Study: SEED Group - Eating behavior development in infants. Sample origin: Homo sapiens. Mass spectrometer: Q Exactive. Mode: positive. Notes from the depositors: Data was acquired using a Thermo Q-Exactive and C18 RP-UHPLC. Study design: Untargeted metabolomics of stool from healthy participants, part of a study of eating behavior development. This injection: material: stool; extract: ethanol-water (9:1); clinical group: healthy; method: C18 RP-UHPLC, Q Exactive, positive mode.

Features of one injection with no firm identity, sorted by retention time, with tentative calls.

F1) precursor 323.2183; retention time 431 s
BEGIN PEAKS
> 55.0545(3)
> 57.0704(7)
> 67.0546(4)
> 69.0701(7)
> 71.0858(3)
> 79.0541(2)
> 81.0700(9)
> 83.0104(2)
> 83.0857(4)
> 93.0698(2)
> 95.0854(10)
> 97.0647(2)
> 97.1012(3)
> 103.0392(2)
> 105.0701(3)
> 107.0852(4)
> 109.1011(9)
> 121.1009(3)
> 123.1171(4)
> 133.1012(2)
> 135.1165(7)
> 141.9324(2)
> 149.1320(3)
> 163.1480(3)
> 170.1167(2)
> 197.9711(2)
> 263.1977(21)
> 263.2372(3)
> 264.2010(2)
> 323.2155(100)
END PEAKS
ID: Precursor loses C2H4O2 to 263.1977. By mass alone: 123.1171 C9H15+, 121.1009 C9H13+, 109.1011 C8H13+, 107.0852 C8H11+, 105.0701 C8H9+, 103.0392 C4H7O3+, 97.1012 C7H13+, 97.0647 C6H9O+, 95.0854 C7H11+, 93.0698 C7H9+, 83.0857 C6H11+, 81.0700 C6H9+, 79.0541 C6H7+, 71.0858 C5H11+, 69.0701 C5H9+, 67.0546 C5H7+, 57.0704 C4H9+, 55.0545 C4H7+. No confident formula. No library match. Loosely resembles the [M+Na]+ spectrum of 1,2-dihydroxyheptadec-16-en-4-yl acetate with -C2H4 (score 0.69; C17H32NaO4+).

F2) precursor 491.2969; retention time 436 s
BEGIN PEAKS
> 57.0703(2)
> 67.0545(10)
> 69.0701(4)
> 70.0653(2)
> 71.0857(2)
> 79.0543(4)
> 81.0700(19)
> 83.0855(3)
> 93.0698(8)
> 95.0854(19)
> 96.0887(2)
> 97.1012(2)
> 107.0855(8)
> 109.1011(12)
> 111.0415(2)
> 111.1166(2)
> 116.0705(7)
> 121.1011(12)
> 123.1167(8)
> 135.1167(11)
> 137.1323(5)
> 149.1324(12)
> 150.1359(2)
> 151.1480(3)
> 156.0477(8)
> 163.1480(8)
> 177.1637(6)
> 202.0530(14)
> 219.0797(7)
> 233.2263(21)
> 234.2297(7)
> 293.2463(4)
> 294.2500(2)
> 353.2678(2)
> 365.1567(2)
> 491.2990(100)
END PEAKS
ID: Tentative composition C26H44NaO7+. This ion alone may not settle the call.
Peaks: 57.0703 C4H9+; 67.0545 C5H7+; 69.0701 C5H9+; 71.0857 C5H11+; 79.0543 C6H7+; 81.0700 C6H9+; 83.0855 C6H11+; 93.0698 C7H9+; 95.0854 C7H11+; 97.1012 C7H13+; 107.0855 C8H11+; 109.1011 C8H13+; 111.0415 C4H8NaO2+; 111.1166 C8H15+; 121.1011 C9H13+; 123.1167 C9H15+; 135.1167 C10H15+; 137.1323 C10H17+; 149.1324 C11H17+; 151.1480 C11H19+; 163.1480 C12H19+; 177.1637 C13H21+; 219.0797 C16H11O+; 233.2263 C17H29+; 293.2463 C19H33O2+; 353.2678 C21H37O4+; 365.1567 C17H26NaO7+; 491.2990 precursor

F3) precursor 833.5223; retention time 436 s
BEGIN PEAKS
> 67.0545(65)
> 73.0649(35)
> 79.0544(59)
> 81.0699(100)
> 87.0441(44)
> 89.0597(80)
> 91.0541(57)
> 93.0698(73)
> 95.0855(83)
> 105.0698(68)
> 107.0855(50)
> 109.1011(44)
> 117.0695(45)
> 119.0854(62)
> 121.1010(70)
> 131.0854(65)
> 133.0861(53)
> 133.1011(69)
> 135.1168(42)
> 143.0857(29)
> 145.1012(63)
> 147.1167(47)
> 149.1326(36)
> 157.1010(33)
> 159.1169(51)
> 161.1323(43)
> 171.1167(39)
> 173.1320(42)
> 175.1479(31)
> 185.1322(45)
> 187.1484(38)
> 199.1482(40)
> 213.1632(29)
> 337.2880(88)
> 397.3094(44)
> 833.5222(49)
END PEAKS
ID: Ion C41H78NaO15+, likely [M+Na]+ of C41H78O15; structure open. This ion alone may not settle the call.
Peaks: 67.0545 C5H7+; 73.0649 C4H9O+; 79.0544 C6H7+; 81.0699 C6H9+; 87.0441 C4H7O2+; 89.0597 C4H9O2+; 91.0541 C7H7+; 93.0698 C7H9+; 95.0855 C7H11+; 105.0698 C8H9+; 107.0855 C8H11+; 109.1011 C8H13+; 117.0695 C9H9+; 119.0854 C9H11+; 121.1010 C9H13+; 131.0854 C10H11+; 135.1168 C10H15+; 143.0857 C11H11+; 145.1012 C11H13+; 147.1167 C11H15+; 149.1326 C11H17+; 157.1010 C12H13+; 159.1169 C12H15+; 161.1323 C12H17+; 171.1167 C13H15+; 173.1320 C13H17+; 175.1479 C13H19+; 185.1322 C14H17+; 187.1484 C14H19+; 199.1482 C15H19+; 213.1632 C16H21+; 337.2880 C25H37+; 397.3094 C27H41O2+; 833.5222 precursor

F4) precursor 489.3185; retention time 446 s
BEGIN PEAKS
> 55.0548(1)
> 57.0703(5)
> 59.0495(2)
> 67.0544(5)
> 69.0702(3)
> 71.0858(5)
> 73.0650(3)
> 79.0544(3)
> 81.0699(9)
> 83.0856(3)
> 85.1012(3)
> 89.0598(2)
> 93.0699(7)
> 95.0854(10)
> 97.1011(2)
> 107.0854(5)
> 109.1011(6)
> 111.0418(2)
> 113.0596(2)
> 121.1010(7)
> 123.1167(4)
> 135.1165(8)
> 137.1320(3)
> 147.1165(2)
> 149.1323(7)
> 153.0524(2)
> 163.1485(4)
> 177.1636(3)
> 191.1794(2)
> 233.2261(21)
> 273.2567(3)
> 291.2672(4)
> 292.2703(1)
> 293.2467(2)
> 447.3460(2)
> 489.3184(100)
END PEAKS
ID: By mass alone: 163.1485 C12H19+, 149.1323 C11H17+, 147.1165 C11H15+, 137.1320 C10H17+, 135.1165 C10H15+, 123.1167 C9H15+, 121.1010 C9H13+, 113.0596 C6H9O2+, 109.1011 C8H13+, 107.0854 C8H11+, 97.1011 C7H13+, 95.0854 C7H11+, 93.0699 C7H9+, 89.0598 C4H9O2+, 85.1012 C6H13+, 83.0856 C6H11+, 81.0699 C6H9+, 79.0544 C6H7+, 73.0650 C4H9O+, 71.0858 C5H11+, 69.0702 C5H9+, 67.0544 C5H7+, 59.0495 C3H7O+, 57.0703 C4H9+, 55.0548 C4H7+. Formula candidates: C29H45O6+ (score 0.26, explains 100%). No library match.

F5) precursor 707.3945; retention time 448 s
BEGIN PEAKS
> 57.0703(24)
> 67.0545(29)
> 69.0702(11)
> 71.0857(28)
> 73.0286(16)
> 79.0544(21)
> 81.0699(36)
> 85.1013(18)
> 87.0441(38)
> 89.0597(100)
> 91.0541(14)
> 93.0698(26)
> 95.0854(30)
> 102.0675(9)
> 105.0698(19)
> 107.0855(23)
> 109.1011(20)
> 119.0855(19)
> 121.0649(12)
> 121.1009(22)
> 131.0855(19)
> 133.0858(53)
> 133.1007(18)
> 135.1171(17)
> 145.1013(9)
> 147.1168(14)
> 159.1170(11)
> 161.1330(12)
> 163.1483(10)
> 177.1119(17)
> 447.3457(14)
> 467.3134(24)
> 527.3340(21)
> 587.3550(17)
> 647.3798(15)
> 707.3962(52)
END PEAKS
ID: By mass alone: 163.1483 C12H19+, 161.1330 C12H17+, 159.1170 C12H15+, 147.1168 C11H15+, 145.1013 C11H13+, 135.1171 C10H15+, 131.0855 C10H11+, 121.1009 C9H13+, 121.0649 C8H9O+, 119.0855 C9H11+, 109.1011 C8H13+, 107.0855 C8H11+, 105.0698 C8H9+, 95.0854 C7H11+, 93.0698 C7H9+, 91.0541 C7H7+, 89.0597 C4H9O2+, 87.0441 C4H7O2+, 85.1013 C6H13+, 81.0699 C6H9+, 79.0544 C6H7+, 73.0286 C3H5O2+, 71.0857 C5H11+, 69.0702 C5H9+, 67.0545 C5H7+, 57.0703 C4H9+. Commonly read as 89.0597 (polyethylene glycol unit), though other structures fit. Formula candidates: C31H64O15P+ (score 0.14, explains 100%). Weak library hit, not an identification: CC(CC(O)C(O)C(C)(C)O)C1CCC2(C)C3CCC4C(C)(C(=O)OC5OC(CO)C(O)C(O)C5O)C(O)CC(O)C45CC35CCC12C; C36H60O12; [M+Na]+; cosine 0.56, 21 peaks.

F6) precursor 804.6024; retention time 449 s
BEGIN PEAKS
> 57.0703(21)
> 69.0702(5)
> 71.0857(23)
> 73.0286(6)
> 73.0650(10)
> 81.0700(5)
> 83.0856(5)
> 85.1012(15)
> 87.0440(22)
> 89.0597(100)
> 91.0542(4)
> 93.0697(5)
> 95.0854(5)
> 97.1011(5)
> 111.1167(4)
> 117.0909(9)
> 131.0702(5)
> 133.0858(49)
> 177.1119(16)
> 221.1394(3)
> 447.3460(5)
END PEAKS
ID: Tentatively CCCCCCCCCCCCCCOCCOCCOCCOCCOCCOCCOCCOCCOCCOCCOCCOCCOCCO or a related isomer (C40H82O14, [M+NH4]+). Class: Organooxygen compounds.
Structure candidates for C40H82O14 [M+NH4]+, most likely first: 0.50 CCCCCCCCCCCCCCOCCOCCOCCOCCOCCOCCOCCOCCOCCOCCOCCOCCOCCO; 0.50 something else
Peaks: 57.0703 C4H9+; 69.0702 C5H9+; 71.0857 C5H11+; 73.0286 C3H5O2+; 73.0650 C4H9O+; 81.0700 C6H9+; 83.0856 C6H11+; 85.1012 C6H13+; 87.0440 C4H7O2+; 89.0597 C4H9O2+; 93.0697 C7H9+; 95.0854 C7H11+; 97.1011 C7H13+; 117.0909 C6H13O2+; 131.0702 C6H11O3+; 177.1119 C8H17O4+

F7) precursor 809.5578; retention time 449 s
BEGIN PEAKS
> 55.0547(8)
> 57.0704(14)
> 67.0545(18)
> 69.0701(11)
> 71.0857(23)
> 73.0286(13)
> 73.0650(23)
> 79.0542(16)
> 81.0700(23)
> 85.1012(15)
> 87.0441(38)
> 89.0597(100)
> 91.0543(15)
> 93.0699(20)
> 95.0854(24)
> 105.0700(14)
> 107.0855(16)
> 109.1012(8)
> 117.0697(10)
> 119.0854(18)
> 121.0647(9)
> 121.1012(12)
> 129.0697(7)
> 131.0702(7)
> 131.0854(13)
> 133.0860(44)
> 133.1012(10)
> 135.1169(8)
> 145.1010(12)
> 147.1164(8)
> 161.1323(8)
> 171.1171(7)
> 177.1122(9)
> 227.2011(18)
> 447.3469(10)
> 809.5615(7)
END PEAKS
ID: Ion C40H82NaO14+, likely [M+Na]+ of C40H82O14; structure open. Class: Organooxygen compounds. This ion alone may not settle the call.
Peaks: 55.0547 C4H7+; 57.0704 C4H9+; 67.0545 C5H7+; 69.0701 C5H9+; 71.0857 C5H11+; 73.0286 C3H5O2+; 73.0650 C4H9O+; 79.0542 C6H7+; 81.0700 C6H9+; 85.1012 C6H13+; 87.0441 C4H7O2+; 89.0597 C4H9O2+; 91.0543 C7H7+; 93.0699 C7H9+; 95.0854 C7H11+; 105.0700 C8H9+; 107.0855 C8H11+; 109.1012 C8H13+; 117.0697 C9H9+; 119.0854 C9H11+; 121.0647 C8H9O+; 121.1012 C9H13+; 129.0697 C10H9+; 131.0702 C6H11O3+; 131.0854 C10H11+; 135.1169 C10H15+; 145.1010 C11H13+; 147.1164 C11H15+; 161.1323 C12H17+; 171.1171 C13H15+; 177.1122 C8H17O4+; 227.2011 C14H27O2+; 809.5615 precursor

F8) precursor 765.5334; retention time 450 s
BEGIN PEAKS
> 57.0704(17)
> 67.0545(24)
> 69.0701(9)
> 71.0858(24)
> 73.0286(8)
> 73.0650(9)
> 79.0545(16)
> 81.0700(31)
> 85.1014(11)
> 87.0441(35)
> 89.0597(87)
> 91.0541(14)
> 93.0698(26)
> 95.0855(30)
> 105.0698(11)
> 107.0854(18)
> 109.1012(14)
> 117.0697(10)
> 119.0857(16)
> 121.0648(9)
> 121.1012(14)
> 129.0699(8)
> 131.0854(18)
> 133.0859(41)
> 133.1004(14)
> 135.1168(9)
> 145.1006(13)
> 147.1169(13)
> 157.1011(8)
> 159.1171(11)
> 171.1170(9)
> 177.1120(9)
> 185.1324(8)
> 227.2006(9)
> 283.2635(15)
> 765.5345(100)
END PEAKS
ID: Ion C38H78NaO13+, likely [M+Na]+ of C38H78O13; structure open. This ion alone may not settle the call.
Peaks: 57.0704 C4H9+; 67.0545 C5H7+; 69.0701 C5H9+; 71.0858 C5H11+; 73.0286 C3H5O2+; 73.0650 C4H9O+; 79.0545 C6H7+; 81.0700 C6H9+; 85.1014 C6H13+; 87.0441 C4H7O2+; 89.0597 C4H9O2+; 91.0541 C7H7+; 93.0698 C7H9+; 95.0855 C7H11+; 105.0698 C8H9+; 107.0854 C8H11+; 109.1012 C8H13+; 117.0697 C9H9+; 119.0857 C9H11+; 121.0648 C8H9O+; 121.1012 C9H13+; 129.0699 C10H9+; 131.0854 C10H11+; 135.1168 C10H15+; 145.1006 C11H13+; 147.1169 C11H15+; 157.1011 C12H13+; 159.1171 C12H15+; 171.1170 C13H15+; 177.1120 C8H17O4+; 185.1324 C14H17+; 227.2006 C14H27O2+; 283.2635 C18H35O2+; 765.5345 precursor

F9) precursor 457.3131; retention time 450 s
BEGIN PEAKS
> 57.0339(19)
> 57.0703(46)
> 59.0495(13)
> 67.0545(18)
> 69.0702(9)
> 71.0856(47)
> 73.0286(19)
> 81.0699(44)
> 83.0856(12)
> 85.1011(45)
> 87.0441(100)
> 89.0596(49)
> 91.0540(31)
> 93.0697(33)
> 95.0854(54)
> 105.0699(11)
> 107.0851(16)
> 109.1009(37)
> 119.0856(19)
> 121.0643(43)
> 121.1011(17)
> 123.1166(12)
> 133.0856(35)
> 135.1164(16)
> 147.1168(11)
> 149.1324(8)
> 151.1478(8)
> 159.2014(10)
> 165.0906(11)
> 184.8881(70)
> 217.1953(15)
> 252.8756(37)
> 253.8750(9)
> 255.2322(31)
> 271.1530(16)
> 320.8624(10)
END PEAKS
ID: Tentative composition C23H46NaO7+. This ion alone may not settle the call.
Peaks: 57.0339 C3H5O+; 57.0703 C4H9+; 59.0495 C3H7O+; 67.0545 C5H7+; 69.0702 C5H9+; 71.0856 C5H11+; 73.0286 C3H5O2+; 81.0699 C6H9+; 83.0856 C6H11+; 85.1011 C6H13+; 87.0441 C4H7O2+; 89.0596 C4H9O2+; 91.0540 C7H7+; 93.0697 C7H9+; 95.0854 C7H11+; 105.0699 C8H9+; 107.0851 C8H11+; 109.1009 C8H13+; 119.0856 C9H11+; 121.0643 C8H9O+; 121.1011 C9H13+; 123.1166 C9H15+; 135.1164 C10H15+; 147.1168 C11H15+; 149.1324 C11H17+; 151.1478 C11H19+; 165.0906 C10H13O2+; 217.1953 C16H25+; 255.2322 C16H31O2+

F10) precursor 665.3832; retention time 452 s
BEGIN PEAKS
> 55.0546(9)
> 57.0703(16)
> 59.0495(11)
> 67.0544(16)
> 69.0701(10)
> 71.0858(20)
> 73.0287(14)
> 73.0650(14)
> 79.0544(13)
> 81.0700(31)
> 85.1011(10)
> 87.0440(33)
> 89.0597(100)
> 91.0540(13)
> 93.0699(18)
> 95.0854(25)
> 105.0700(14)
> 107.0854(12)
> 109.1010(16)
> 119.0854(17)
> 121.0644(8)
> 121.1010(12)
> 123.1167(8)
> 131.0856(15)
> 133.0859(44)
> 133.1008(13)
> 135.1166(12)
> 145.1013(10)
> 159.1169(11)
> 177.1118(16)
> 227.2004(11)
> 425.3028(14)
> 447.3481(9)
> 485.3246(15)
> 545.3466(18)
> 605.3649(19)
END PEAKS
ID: By mass alone: 159.1169 C12H15+, 145.1013 C11H13+, 135.1166 C10H15+, 131.0856 C10H11+, 123.1167 C9H15+, 121.1010 C9H13+, 119.0854 C9H11+, 109.1010 C8H13+, 107.0854 C8H11+, 105.0700 C8H9+, 95.0854 C7H11+, 93.0699 C7H9+, 91.0540 C7H7+, 89.0597 C4H9O2+, 87.0440 C4H7O2+, 85.1011 C6H13+, 81.0700 C6H9+, 79.0544 C6H7+, 73.0650 C4H9O+, 73.0287 C3H5O2+, 71.0858 C5H11+, 69.0701 C5H9+, 67.0544 C5H7+, 59.0495 C3H7O+, 57.0703 C4H9+, 55.0546 C4H7+. Commonly read as 89.0597 (polyethylene glycol unit), though other structures fit. No confident formula. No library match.

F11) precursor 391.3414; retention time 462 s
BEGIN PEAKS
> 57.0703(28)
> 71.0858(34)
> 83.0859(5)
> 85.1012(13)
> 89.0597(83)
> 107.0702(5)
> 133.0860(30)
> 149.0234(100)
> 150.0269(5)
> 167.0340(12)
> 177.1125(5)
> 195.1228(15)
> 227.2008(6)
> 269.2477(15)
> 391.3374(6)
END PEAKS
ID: Tentative composition C22H47O5+.
Peaks: 57.0703 C4H9+; 71.0858 C5H11+; 83.0859 C6H11+; 85.1012 C6H13+; 107.0702 C4H11O3+; 195.1228 C8H19O5+; 391.3374 precursor

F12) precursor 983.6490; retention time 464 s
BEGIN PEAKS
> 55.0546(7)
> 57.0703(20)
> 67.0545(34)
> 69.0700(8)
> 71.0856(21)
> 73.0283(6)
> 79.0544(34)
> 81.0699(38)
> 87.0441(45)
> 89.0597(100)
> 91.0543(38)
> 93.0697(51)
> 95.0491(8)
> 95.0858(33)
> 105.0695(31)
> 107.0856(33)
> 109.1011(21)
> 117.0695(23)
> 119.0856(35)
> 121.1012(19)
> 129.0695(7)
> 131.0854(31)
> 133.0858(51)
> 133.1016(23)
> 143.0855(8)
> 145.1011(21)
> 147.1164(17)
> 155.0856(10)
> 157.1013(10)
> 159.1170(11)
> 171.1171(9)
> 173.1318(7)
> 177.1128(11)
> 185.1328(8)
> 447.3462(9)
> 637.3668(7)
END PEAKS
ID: Ion C48H96NaO18+, likely [M+Na]+ of C48H96O18; structure open. This ion alone may not settle the call.
Peaks: 55.0546 C4H7+; 57.0703 C4H9+; 67.0545 C5H7+; 69.0700 C5H9+; 71.0856 C5H11+; 73.0283 C3H5O2+; 79.0544 C6H7+; 81.0699 C6H9+; 87.0441 C4H7O2+; 89.0597 C4H9O2+; 91.0543 C7H7+; 93.0697 C7H9+; 95.0491 C6H7O+; 95.0858 C7H11+; 105.0695 C8H9+; 107.0856 C8H11+; 109.1011 C8H13+; 117.0695 C9H9+; 119.0856 C9H11+; 121.1012 C9H13+; 129.0695 C10H9+; 131.0854 C10H11+; 143.0855 C11H11+; 145.1011 C11H13+; 147.1164 C11H15+; 155.0856 C12H11+; 157.1013 C12H13+; 159.1170 C12H15+; 171.1171 C13H15+; 173.1318 C13H17+; 177.1128 C8H17O4+; 185.1328 C14H17+; 447.3462 C28H47O4+

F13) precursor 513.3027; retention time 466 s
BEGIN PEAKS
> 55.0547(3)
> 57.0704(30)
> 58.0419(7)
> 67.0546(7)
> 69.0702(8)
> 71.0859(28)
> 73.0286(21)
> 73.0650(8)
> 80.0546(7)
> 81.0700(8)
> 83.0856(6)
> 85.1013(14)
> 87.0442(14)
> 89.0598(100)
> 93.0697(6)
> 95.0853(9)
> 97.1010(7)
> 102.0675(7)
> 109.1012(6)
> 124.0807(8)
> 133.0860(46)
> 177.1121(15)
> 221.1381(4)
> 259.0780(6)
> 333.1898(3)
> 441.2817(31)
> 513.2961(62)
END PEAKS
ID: By mass alone: 109.1012 C8H13+, 97.1010 C7H13+, 95.0853 C7H11+, 93.0697 C7H9+, 89.0598 C4H9O2+, 87.0442 C4H7O2+, 85.1013 C6H13+, 83.0856 C6H11+, 81.0700 C6H9+, 73.0650 C4H9O+, 73.0286 C3H5O2+, 71.0859 C5H11+, 69.0702 C5H9+, 67.0546 C5H7+, 57.0704 C4H9+. Commonly read as 89.0598 (polyethylene glycol unit), though other structures fit. Formula candidates: C25H46NaO9+ (score 0.27, explains 93%); C22H45N2O11+ (score 0.08, explains 93%). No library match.

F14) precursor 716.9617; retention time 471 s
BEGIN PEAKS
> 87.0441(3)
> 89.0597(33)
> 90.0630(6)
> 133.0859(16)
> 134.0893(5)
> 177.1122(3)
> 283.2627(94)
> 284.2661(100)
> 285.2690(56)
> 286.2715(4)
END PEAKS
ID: By mass alone: 89.0597 C4H9O2+. Commonly read as 89.0597 (polyethylene glycol unit), though other structures fit. No confident formula. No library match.

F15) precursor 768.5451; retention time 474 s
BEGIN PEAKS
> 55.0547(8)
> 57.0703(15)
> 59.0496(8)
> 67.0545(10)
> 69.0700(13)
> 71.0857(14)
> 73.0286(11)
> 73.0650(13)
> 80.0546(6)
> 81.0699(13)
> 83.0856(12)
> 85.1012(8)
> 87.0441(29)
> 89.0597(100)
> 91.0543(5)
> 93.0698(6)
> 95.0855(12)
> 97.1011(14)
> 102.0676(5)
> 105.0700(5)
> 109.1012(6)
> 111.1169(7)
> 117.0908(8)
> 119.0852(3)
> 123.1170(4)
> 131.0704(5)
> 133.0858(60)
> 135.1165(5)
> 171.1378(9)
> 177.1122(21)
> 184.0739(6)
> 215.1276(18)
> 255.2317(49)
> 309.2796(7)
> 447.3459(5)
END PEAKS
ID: Ion C39H78NO13+, likely [M+NH4]+ of C39H74O13; structure open. A better scan would help confirm this.
Peaks: 55.0547 C4H7+; 57.0703 C4H9+; 59.0496 C3H7O+; 67.0545 C5H7+; 69.0700 C5H9+; 71.0857 C5H11+; 73.0286 C3H5O2+; 73.0650 C4H9O+; 81.0699 C6H9+; 83.0856 C6H11+; 85.1012 C6H13+; 87.0441 C4H7O2+; 89.0597 C4H9O2+; 91.0543 C7H7+; 93.0698 C7H9+; 95.0855 C7H11+; 97.1011 C7H13+; 105.0700 C8H9+; 109.1012 C8H13+; 111.1169 C8H15+; 117.0908 C6H13O2+; 123.1170 C9H15+; 131.0704 C6H11O3+; 135.1165 C10H15+; 171.1378 C10H19O2+; 177.1122 C8H17O4+; 215.1276 C11H19O4+; 255.2317 C16H31O2+; 309.2796 C20H37O2+

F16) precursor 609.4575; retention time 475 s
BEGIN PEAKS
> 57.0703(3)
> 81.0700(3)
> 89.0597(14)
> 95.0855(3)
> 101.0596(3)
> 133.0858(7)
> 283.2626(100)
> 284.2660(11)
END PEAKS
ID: [M+H]+ of C32H64O10; probably CCCCCCCCCCCCCCCC(=O)OCCOCCOCCOCCOCCOCCOCCOCCO or a near isomer. Class: Fatty Acyls.
Structure candidates for C32H64O10 [M+H]+, most likely first: 0.71 CCCCCCCCCCCCCCCC(=O)OCCOCCOCCOCCOCCOCCOCCOCCO; 0.29 something else
Peaks: 89.0597 C4H9O2+; 283.2626 C18H35O2+
